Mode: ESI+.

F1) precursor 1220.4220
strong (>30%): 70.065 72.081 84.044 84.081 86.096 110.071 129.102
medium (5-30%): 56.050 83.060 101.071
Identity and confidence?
Fragments with one fitting formula: 129.102 C6H13N2O+, 110.071 C5H8N3+, 101.071 C4H9N2O+, 86.096 C5H12N+, 84.081 C5H10N+, 84.044 C4H6NO+, 83.060 C4H7N2+, 72.081 C4H10N+, 70.065 C4H8N+, 56.050 C3H6N+. No confident formula. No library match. RT 4.5 min.

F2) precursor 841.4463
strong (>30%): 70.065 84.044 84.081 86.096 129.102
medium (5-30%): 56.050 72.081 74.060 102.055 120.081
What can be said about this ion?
Fragments with one fitting formula: 129.102 C6H13N2O+, 120.081 C8H10N+, 102.055 C4H8NO2+, 86.096 C5H12N+, 84.081 C5H10N+, 84.044 C4H6NO+, 74.060 C3H8NO+, 72.081 C4H10N+, 70.065 C4H8N+, 56.050 C3H6N+. No confident formula. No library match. RT 4.6 min.

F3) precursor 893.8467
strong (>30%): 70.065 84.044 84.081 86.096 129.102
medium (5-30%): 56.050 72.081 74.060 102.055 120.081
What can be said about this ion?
Fragments with one fitting formula: 129.102 C6H13N2O+, 120.081 C8H10N+, 102.055 C4H8NO2+, 86.096 C5H12N+, 84.081 C5H10N+, 84.044 C4H6NO+, 74.060 C3H8NO+, 72.081 C4H10N+, 70.065 C4H8N+, 56.050 C3H6N+. No confident formula. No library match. RT 4.6 min.

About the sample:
Organism: Mus musculus
Mass spectrometer: Q Exactive
Study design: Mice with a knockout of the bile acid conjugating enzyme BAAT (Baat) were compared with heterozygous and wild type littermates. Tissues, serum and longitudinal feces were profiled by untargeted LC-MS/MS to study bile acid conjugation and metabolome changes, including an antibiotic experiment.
Material: ileum
Extract: 70% methanol
Project: BAAT knockout mouse metabolome
MassIVE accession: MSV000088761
